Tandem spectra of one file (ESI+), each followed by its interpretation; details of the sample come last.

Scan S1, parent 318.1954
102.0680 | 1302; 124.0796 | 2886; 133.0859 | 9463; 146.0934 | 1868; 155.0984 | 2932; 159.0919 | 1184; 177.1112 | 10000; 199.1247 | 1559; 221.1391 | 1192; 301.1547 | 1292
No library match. No confident formula. tR 225 s.

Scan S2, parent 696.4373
133.0857 | 1372 (C6H13O3+); 177.1120 | 634 (C8H17O4+); 221.1382 | 163 (C10H21O5+); 265.1630 | 286 (C12H25O6+); 635.3790 | 213; 679.4102 | 3059 (C30H63O16+ (NH3 lost)); 680.4119 | 880; 681.4163 | 288; 693.4051 | 230; 696.4384 | 10000 (C30H66NO16+ (precursor))
[M+NH4]+ of C30H62O16, probably HO-PEG15-OH, OCCOCCOCCOCCOCCOCCOCCOCCOCCOCCOCCOCCOCCOCCOCCO. Likely class: Organooxygen compounds. tR 226 s.
Ranked candidates for C30H62O16 [M+NH4]+: 73% HO-PEG15-OH, OCCOCCOCCOCCOCCOCCOCCOCCOCCOCCOCCOCCOCCOCCOCCO; 27% something else

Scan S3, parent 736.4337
99.0435 | 441 (C5H7O2+); 111.0432 | 446 (C6H7O2+); 133.0860 | 1315 (C6H13O3+); 155.0695 | 681 (C8H11O3+); 173.0795 | 269 (C8H13O4+); 177.1113 | 503 (C8H17O4+); 719.4057 | 3552 (C32H63O17+ (NH3 lost)); 720.4076 | 1155; 721.4169 | 336; 736.4332 | 10000 (C32H66NO17+ (precursor))
Best ion formula, uncertain: C32H66NO17+. tR 227 s.

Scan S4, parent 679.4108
133.0857 | 4131 (C6H13O3+); 175.0961 | 712 (C8H15O4+); 177.1115 | 4937 (C8H17O4+); 221.1370 | 1224 (C10H21O5+); 265.1637 | 1400 (C12H25O6+); 309.1901 | 1097 (C14H29O7+); 353.2171 | 966 (C16H33O8+); 397.2392 | 890; 635.3818 | 607 (C28H59O15+ (C2H4O lost)); 679.4102 | 10000 (C30H63O16+ (precursor))
[M+H]+ of C30H62O16; best candidate, uncertain: HO-PEG15-OH, OCCOCCOCCOCCOCCOCCOCCOCCOCCOCCOCCOCCOCCOCCOCCO. Likely class: Organooxygen compounds. tR 227 s.
Ranked candidates for C30H62O16 [M+H]+: 56% HO-PEG15-OH, OCCOCCOCCOCCOCCOCCOCCOCCOCCOCCOCCOCCOCCOCCOCCO; 44% something else

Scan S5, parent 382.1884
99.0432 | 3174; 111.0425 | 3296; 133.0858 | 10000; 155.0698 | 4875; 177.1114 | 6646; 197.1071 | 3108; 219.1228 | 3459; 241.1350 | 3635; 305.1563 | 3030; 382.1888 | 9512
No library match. No confident formula. Fragments with one fitting formula: 133.0858 C6H13O3+. tR 228 s.

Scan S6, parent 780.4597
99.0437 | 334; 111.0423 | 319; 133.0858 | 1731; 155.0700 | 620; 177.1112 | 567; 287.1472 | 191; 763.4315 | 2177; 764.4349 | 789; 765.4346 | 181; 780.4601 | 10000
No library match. No confident formula. Mass differences fit NH3 to 763.4315. Fragments with one fitting formula: 155.0700 C8H11O3+, 133.0858 C6H13O3+. tR 229 s.

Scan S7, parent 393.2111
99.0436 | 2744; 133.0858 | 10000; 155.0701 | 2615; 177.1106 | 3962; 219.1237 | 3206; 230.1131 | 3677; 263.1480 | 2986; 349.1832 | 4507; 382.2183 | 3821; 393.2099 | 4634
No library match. No confident formula. Fragments with one fitting formula: 155.0701 C8H11O3+, 133.0858 C6H13O3+. tR 229 s.

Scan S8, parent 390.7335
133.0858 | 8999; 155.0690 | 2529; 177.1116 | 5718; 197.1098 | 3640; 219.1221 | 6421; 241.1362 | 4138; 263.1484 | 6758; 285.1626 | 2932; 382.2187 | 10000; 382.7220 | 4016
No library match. No confident formula. Fragments with one fitting formula: 133.0858 C6H13O3+. tR 229 s.

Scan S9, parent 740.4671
131.0703 | 198 (C6H11O3+); 133.0861 | 1641 (C6H13O3+); 177.1121 | 497 (C8H17O4+); 221.1367 | 135 (C10H21O5+); 723.4366 | 2810 (C32H67O17+ (NH3 lost)); 724.4402 | 794; 725.4415 | 132; 736.4305 | 139; 737.4335 | 168; 740.4657 | 10000 (C32H70NO17+ (precursor))
[M+NH4]+ of C32H66O17; best candidate, uncertain: HO-PEG16-OH, OCCOCCOCCOCCOCCOCCOCCOCCOCCOCCOCCOCCOCCOCCOCCOCCO. Likely class: Organooxygen compounds. tR 230 s.
Ranked candidates for C32H66O17 [M+NH4]+: 54% HO-PEG16-OH, OCCOCCOCCOCCOCCOCCOCCOCCOCCOCCOCCOCCOCCOCCOCCOCCO; 46% something else

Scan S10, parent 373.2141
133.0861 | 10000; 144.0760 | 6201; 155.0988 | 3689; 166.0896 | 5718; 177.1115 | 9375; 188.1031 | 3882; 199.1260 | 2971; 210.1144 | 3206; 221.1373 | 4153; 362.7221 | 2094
Reads as magnesium adduct ion (MgC11H33N4O8+). tR 230 s.

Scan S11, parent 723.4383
131.0702 | 530 (C6H11O3+); 133.0862 | 3579 (C6H13O3+); 177.1123 | 2015 (C8H17O4+); 221.1396 | 1393; 265.1638 | 677 (C12H25O6+); 309.1889 | 1000 (C14H29O7+); 353.2160 | 862 (C16H33O8+); 371.2275 | 596 (C16H35O9+); 397.2429 | 686 (C18H37O9+); 723.4354 | 10000 (C32H67O17+ (precursor))
[M+H]+ of C32H66O17; best candidate, uncertain: HO-PEG16-OH, OCCOCCOCCOCCOCCOCCOCCOCCOCCOCCOCCOCCOCCOCCOCCOCCO. Likely class: Organooxygen compounds. tR 231 s.
Ranked candidates for C32H66O17 [M+H]+: 66% HO-PEG16-OH, OCCOCCOCCOCCOCCOCCOCCOCCOCCOCCOCCOCCOCCOCCOCCOCCO; 34% something else

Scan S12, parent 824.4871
99.0431 | 196 (C5H7O2+); 111.0438 | 504 (C6H7O2+); 129.0536 | 238 (C6H9O3+); 133.0857 | 1715 (C6H13O3+); 155.0705 | 564 (C8H11O3+); 177.1113 | 504 (C8H17O4+); 807.4590 | 1573 (C36H71O19+ (NH3 lost)); 808.4622 | 588; 809.4661 | 199; 824.4868 | 10000 (C36H74NO19+ (precursor))
Best ion formula, uncertain: C36H74NO19+. tR 232 s.

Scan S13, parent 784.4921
131.0686 | 137; 133.0864 | 1776 (C6H13O3+); 177.1109 | 730 (C8H17O4+); 221.1387 | 281 (C10H21O5+); 767.4632 | 1284 (C34H71O18+ (NH3 lost)); 768.4674 | 740; 769.4739 | 263; 780.4541 | 170; 781.4576 | 249; 784.4928 | 10000 (C34H74NO18+ (precursor))
[M+NH4]+ of C34H70O18, probably HO-PEG17-OH, OCCOCCOCCOCCOCCOCCOCCOCCOCCOCCOCCOCCOCCOCCOCCOCCOCCO. A better scan would help confirm this. tR 233 s.
Ranked candidates for C34H70O18 [M+NH4]+: 76% HO-PEG17-OH, OCCOCCOCCOCCOCCOCCOCCOCCOCCOCCOCCOCCOCCOCCOCCOCCOCCO; 24% something else

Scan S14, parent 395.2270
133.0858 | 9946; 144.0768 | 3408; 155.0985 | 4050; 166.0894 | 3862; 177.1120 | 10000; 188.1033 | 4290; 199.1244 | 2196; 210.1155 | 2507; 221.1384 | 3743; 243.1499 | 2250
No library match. No confident formula. Fragments with one fitting formula: 133.0858 C6H13O3+. tR 233 s.

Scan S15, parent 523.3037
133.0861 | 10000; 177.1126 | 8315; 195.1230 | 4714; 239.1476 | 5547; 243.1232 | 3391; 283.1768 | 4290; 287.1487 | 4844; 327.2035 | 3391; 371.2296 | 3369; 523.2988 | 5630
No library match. No confident formula. Fragments with one fitting formula: 133.0861 C6H13O3+. tR 234 s.

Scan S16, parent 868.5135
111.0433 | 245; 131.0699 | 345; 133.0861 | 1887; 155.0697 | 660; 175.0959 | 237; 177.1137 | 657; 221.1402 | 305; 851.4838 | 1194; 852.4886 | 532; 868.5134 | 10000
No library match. No confident formula. Mass differences fit NH3 to 851.4838. Fragments with one fitting formula: 133.0861 C6H13O3+. tR 235 s.

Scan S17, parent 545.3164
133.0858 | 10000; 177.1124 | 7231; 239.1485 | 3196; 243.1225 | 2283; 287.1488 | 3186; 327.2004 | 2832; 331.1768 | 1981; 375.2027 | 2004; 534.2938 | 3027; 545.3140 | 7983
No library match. No confident formula. Fragments with one fitting formula: 133.0858 C6H13O3+. tR 235 s.

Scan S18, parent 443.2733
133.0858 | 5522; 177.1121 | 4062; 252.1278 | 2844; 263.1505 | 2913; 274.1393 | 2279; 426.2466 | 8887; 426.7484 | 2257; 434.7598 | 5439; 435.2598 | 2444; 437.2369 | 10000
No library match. No confident formula. Mass differences fit NH3 to 426.2466. Fragments with one fitting formula: 133.0858 C6H13O3+. tR 235 s.

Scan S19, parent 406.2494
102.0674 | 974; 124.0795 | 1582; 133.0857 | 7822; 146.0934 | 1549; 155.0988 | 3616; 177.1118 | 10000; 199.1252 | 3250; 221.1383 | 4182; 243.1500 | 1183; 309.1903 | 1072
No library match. No confident formula. Fragments with one fitting formula: 133.0857 C6H13O3+. tR 236 s.

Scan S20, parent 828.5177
133.0860 | 1355 (C6H13O3+); 177.1115 | 844 (C8H17O4+); 221.1371 | 413 (C10H21O5+); 343.1558 | 311 (C23H21NO2+•); 608.3162 | 286; 811.4844 | 1277 (C36H75O19+ (NH3 lost)); 812.4912 | 672; 824.4832 | 325; 825.4863 | 471; 828.5167 | 10000 (C36H78NO19+ (precursor))
Best ion formula, uncertain: C36H78NO19+. tR 236 s.

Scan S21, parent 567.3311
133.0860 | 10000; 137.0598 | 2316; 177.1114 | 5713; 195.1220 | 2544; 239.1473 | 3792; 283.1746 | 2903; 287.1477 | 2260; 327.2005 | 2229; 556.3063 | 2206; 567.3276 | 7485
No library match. No confident formula. Fragments with one fitting formula: 133.0860 C6H13O3+. tR 237 s.

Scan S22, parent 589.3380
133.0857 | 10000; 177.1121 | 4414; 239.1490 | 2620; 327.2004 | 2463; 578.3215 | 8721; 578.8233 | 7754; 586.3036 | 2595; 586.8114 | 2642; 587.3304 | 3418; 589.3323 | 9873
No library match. No confident formula. Fragments with one fitting formula: 133.0857 C6H13O3+. tR 238 s.

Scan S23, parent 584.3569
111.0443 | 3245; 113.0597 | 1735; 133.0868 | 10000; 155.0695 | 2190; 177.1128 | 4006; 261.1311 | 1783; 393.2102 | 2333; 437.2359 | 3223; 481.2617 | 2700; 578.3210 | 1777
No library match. No confident formula. Fragments with one fitting formula: 113.0597 C6H9O2+, 111.0443 C6H7O2+. tR 239 s.

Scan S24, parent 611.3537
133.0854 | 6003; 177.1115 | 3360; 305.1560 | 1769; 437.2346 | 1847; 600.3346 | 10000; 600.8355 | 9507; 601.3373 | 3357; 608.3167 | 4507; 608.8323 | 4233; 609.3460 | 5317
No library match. No confident formula. tR 239 s.

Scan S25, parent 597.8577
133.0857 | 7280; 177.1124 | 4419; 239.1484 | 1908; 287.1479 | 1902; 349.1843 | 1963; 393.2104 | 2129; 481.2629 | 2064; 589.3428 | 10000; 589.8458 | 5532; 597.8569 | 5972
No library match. No confident formula. Fragments with one fitting formula: 133.0857 C6H13O3+. tR 239 s.

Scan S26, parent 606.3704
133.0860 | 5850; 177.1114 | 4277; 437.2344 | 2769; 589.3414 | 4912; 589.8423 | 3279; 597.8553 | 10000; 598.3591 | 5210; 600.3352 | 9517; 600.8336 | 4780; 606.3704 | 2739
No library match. No confident formula. Mass differences fit NH3 to 589.3414. Fragments with one fitting formula: 133.0860 C6H13O3+. tR 240 s.

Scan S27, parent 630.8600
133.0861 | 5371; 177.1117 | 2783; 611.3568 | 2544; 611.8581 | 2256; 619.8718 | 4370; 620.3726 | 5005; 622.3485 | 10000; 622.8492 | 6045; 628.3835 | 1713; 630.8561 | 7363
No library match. No confident formula. Fragments with one fitting formula: 133.0861 C6H13O3+. tR 240 s.

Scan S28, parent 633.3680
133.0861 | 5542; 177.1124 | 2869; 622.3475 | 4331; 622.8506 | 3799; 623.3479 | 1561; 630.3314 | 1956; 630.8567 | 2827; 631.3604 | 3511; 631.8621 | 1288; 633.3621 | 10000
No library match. No confident formula. Fragments with one fitting formula: 133.0861 C6H13O3+. tR 241 s.

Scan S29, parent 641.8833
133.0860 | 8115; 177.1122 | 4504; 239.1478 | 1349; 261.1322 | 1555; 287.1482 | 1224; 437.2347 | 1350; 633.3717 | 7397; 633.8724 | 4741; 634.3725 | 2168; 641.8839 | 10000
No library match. No confident formula. Fragments with one fitting formula: 133.0860 C6H13O3+. tR 241 s.

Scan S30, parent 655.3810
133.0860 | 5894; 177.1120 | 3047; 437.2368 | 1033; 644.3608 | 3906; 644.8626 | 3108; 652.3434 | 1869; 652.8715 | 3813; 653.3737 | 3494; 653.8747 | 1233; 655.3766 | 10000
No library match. No confident formula. Fragments with one fitting formula: 133.0860 C6H13O3+. tR 242 s.

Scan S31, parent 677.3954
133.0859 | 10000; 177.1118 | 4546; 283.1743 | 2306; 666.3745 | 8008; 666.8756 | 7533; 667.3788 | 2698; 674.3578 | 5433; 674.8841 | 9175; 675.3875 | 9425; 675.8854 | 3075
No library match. No confident formula. Fragments with one fitting formula: 133.0859 C6H13O3+. tR 242 s.

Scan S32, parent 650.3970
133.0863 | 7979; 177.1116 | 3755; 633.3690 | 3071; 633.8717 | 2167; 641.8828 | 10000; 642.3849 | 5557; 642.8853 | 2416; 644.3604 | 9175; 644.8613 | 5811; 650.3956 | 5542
Best ion formula, uncertain: C28H60NO15+. Another ion of the same compound would help confirm this. Much of the strong signal is not assigned to this ion. tR 242 s.

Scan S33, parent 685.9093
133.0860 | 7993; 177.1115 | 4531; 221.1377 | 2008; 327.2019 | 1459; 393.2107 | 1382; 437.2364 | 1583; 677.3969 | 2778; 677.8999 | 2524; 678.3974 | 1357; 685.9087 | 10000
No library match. No confident formula. Fragments with one fitting formula: 133.0860 C6H13O3+. tR 243 s.

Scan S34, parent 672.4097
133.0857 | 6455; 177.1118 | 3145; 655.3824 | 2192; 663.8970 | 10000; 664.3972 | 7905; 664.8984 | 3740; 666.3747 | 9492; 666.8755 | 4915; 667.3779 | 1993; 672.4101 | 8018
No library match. No confident formula. Mass differences fit NH3 to 655.3824. Fragments with one fitting formula: 133.0857 C6H13O3+. tR 243 s.

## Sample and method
Sample origin: Homo sapiens
MS platform: maXis
Study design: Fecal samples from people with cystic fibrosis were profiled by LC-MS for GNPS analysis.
Material: feces
Clinical group: cystic fibrosis
Title: CF Fecal study
Tags: cystic fibrosis, fecal
